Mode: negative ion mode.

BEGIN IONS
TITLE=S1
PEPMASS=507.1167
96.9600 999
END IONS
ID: Tentative formulas, best first: C25H23N4O4S2- 0.12; C20H27O13S- 0.11. Collision energy 27.5.

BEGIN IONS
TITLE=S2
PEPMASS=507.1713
191.0559 999 C7H11O6-
165.0402 116 C5H9O6-
87.0087 43 C3H3O3-
85.0294 82 C4H5O2-
END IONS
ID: Best ion formula, uncertain: C21H31O14-. Collision energy 27.5.

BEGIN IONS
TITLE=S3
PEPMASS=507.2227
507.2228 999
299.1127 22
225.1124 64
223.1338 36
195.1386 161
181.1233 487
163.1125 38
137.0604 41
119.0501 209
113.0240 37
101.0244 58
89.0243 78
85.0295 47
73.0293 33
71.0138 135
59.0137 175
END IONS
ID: Low-mass fragments fit 119.0501 C8H7O-, 101.0244 C4H5O3-, 89.0243 C3H5O3-, 85.0295 C4H5O2-, 73.0293 C3H5O2-, 71.0138 C3H3O2-, 59.0137 C2H3O2-. Collision energy 27.5.

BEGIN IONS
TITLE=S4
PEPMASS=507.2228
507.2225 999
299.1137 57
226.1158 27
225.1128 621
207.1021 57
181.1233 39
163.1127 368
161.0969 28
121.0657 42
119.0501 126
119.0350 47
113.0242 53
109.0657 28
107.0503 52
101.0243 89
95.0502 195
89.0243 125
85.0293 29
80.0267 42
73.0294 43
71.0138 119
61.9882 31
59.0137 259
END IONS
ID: Low-mass fragments fit 121.0657 C8H9O-, 119.0501 C8H7O-, 113.0242 C5H5O3-, 107.0503 C7H7O-, 101.0243 C4H5O3-, 95.0502 C6H7O-, 89.0243 C3H5O3-, 73.0294 C3H5O2-, 71.0138 C3H3O2-, 59.0137 C2H3O2-. Collision energy 27.5.

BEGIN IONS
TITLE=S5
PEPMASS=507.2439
448.2263 58
447.2226 997
316.1837 45
315.1808 999
311.0947 48
211.1328 66
161.0454 454 C6H9O5-
159.0293 68 C6H7O5-
125.0244 48 C6H5O3-
119.0348 50 C4H7O4-
113.0244 302 C5H5O3-
101.0243 495 C4H5O3-
99.0088 107 C4H3O3-
96.9599 64
95.0137 79 C5H3O2-
89.0244 214 C3H5O3-
85.0294 304 C4H5O2-
83.0138 107 C4H3O2-
73.0294 230 C3H5O2-
71.0137 740 C3H3O2-
59.0137 502 C2H3O2-
END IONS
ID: C23H39O12-; most likely C21H36O10 as [M+CH3COO]-. No structure assigned. Class: Prenol lipids. Collision energy 27.5.

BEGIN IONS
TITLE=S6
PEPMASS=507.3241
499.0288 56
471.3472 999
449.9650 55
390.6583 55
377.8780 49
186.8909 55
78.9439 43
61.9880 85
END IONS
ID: Best ion formula, uncertain: C30H48ClO4-. Collision energy 27.5.

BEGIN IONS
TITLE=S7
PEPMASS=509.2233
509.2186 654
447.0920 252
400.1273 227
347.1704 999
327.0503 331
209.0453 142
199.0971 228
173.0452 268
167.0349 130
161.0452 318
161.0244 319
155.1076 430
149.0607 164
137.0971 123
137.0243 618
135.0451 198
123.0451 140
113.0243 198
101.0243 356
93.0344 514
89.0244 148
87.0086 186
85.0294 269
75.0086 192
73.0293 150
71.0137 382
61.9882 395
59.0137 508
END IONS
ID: Neutral losses: C6H10O5 to 347.1704. Low-mass fragments fit 137.0971 C9H13O-, 137.0243 C7H5O3-, 123.0451 C7H7O2-, 113.0243 C5H5O3-, 101.0243 C4H5O3-, 93.0344 C6H5O-, 89.0244 C3H5O3-, 87.0086 C3H3O3-, 85.0294 C4H5O2-, 75.0086 C2H3O3-, 73.0293 C3H5O2-, 71.0137 C3H3O2-, 59.0137 C2H3O2-. Tentative formulas, best first: C27H33N4O4S- 0.12. Collision energy 27.5.

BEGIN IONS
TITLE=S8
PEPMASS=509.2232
509.2264 671 C22H37O13- precursor
447.0927 197
400.1250 55
357.0607 57
348.1724 62
347.1705 999
327.0502 218
311.1137 72
199.0974 91 C10H15O4-
173.0453 101 C7H9O5-
161.0454 173 C6H9O5-
161.0251 64 C9H5O3-
155.1076 119 C9H15O2-
149.0606 163 C9H9O2-
137.0242 128 C7H5O3-
135.0450 82 C8H7O2-
113.0244 110 C5H5O3-
101.0244 323 C4H5O3-
93.0345 142 C6H5O-
89.0244 75 C3H5O3-
87.0086 115 C3H3O3-
85.0294 180 C4H5O2-
83.0138 66 C4H3O2-
75.0087 117 C2H3O3-
73.0294 156 C3H5O2-
71.0137 269 C3H3O2-
61.9882 111
59.0137 258 C2H3O2-
END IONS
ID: Best ion formula, uncertain: C22H37O13-. Collision energy 27.5.

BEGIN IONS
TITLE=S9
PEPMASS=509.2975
509.2955 999 C24H45O11- precursor
473.1661 82
421.1316 30
333.0721 27
285.0400 55
221.0819 40 C12H13O4-
179.0711 237 C10H11O3-
175.0396 29 C10H7O3-
170.0108 42
169.0099 59
168.0064 115 C7H4O5-•
164.0477 218 C9H8O3-•
161.0246 29 C9H5O3-
149.9955 76
125.0246 90 C6H5O3-
124.0169 42
123.0450 30 C7H7O2-
123.0087 26
119.0350 29 C4H7O4-
113.0242 61 C5H5O3-
101.0243 135 C4H5O3-
89.0243 80 C3H5O3-
87.0087 30 C3H3O3-
85.0295 75 C4H5O2-
73.0295 36 C3H5O2-
71.0138 140 C3H3O2-
61.9882 41
59.0137 536 C2H3O2-
END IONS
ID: C24H45O11-; most likely C24H46O11 as [M-H]-. No structure assigned. Collision energy 27.5.

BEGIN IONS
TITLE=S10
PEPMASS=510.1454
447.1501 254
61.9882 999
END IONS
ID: Tentative formulas, best first: C23H30NO8P2- 0.59. Collision energy 27.5.

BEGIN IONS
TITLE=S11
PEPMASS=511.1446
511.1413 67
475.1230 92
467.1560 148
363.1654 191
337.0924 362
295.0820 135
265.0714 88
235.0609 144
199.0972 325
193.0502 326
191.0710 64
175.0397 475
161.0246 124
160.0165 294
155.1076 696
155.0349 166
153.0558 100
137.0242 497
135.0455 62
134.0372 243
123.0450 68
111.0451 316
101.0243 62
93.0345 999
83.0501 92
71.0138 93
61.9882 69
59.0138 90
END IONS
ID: Neutral losses: CO2 to 467.1560. Low-mass fragments fit 153.0558 C8H9O3-, 123.0450 C7H7O2-, 111.0451 C6H7O2-, 101.0243 C4H5O3-, 93.0345 C6H5O-, 83.0501 C5H7O-, 71.0138 C3H3O2-, 59.0138 C2H3O2-. Collision energy 27.5.

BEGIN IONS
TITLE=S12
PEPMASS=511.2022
511.2025 999 C21H35O14- precursor
363.1645 65
309.0821 904
183.1024 112 C10H15O3-
179.0558 99 C6H11O6-
161.0451 45 C6H9O5-
147.0297 76 C5H7O5-
135.0450 38 C8H7O2-
129.0193 87 C5H5O4-
119.0349 153 C4H7O4-
113.0243 168 C5H5O3-
101.0243 266 C4H5O3-
99.0451 585 C5H7O2-
96.9599 63
89.0243 461 C3H5O3-
87.0087 214 C3H3O3-
85.0295 101 C4H5O2-
75.0086 156 C2H3O3-
73.0292 63 C3H5O2-
71.0137 373 C3H3O2-
61.9883 116
59.0137 505 C2H3O2-
END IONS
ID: Ion formula C21H35O14-; adduct and structure open. Collision energy 27.5.

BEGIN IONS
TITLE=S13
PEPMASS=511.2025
511.2028 483 C21H35O14- precursor
363.1656 323
199.0973 503 C10H15O4-
155.1076 999 C9H15O2-
137.0970 83 C9H13O-
END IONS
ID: Best ion formula, uncertain: C21H35O14-. Collision energy 27.5.

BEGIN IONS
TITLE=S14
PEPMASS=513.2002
513.2000 999 C21H37O12S- precursor
299.0429 29
225.0071 164 C6H9O7S-
213.1492 29 C12H21O3-
206.9967 28 C6H7O6S-
164.9861 99 C4H5O5S-
152.9861 62 C3H5O5S-
148.9912 51 C4H5O4S-
134.9757 38 C3H3O4S-
125.0241 25 C6H5O3-
122.9757 42 C2H3O4S-
106.9807 27 C2H3O3S-
101.0244 30 C4H5O3-
94.9807 119 CH3O3S-
87.0087 21 C3H3O3-
85.0295 24 C4H5O2-
80.9651 502 HO3S-
79.9573 80
78.9859 48 CH3O2S-
71.0137 67 C3H3O2-
59.0137 21 C2H3O2-
END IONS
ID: Tentatively the lipid SQDG 12:0 (C21H38O12S, [M-H]-). Collision energy 27.5.

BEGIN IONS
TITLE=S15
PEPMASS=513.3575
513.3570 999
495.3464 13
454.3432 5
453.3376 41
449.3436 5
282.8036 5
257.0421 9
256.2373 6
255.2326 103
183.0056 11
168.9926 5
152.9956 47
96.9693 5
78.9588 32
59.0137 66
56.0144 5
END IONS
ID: Neutral losses: C2H4O2 to 453.3376. Low-mass fragments fit 59.0137 C2H3O2-. Collision energy 27.5.

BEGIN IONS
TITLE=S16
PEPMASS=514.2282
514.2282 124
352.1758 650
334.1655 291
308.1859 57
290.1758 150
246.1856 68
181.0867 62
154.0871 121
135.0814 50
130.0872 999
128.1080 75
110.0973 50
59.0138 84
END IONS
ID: Neutral losses: C6H10O5 to 352.1758, C6H12O6 to 334.1655. Low-mass fragments fit 130.0872 C6H12NO2-, 128.1080 C7H14NO-, 59.0138 C2H3O2-. Collision energy 27.5.

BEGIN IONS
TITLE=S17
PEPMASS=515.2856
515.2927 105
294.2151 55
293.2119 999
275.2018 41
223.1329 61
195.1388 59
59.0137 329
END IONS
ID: C26H43O10-; most likely C24H40O8 as [M+CH3COO]-. No structure assigned. Collision energy 27.5.

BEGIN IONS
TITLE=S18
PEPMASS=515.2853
515.2851 502 C26H43O10- precursor
413.2535 74
383.2432 180
161.0452 297 C6H9O5-
119.0348 41 C4H7O4-
113.0244 191 C5H5O3-
101.0243 328 C4H5O3-
99.0087 103 C4H3O3-
89.0243 204 C3H5O3-
85.0294 215 C4H5O2-
83.0137 60 C4H3O2-
73.0293 184 C3H5O2-
71.0137 539 C3H3O2-
59.0137 999 C2H3O2-
END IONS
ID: C26H43O10-; most likely C26H44O10 as [M-H]-. No structure assigned. Collision energy 27.5.
Candidates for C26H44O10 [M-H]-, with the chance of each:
CC1CCC(C(C)(C)OC2OC(COC3OCC(O)C(O)C3O)C(O)C(O)C2O)CC2=C1CCC2C 0.10
something else 0.90

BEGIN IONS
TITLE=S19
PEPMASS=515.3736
152.9959 49
61.9883 41
59.0137 999 C2H3O2-
END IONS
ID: Best ion formula, uncertain: C32H51O5-. Collision energy 27.5.

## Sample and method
Source given for the study: Osmanthus fragrans
Acquired on: Q Exactive
Project: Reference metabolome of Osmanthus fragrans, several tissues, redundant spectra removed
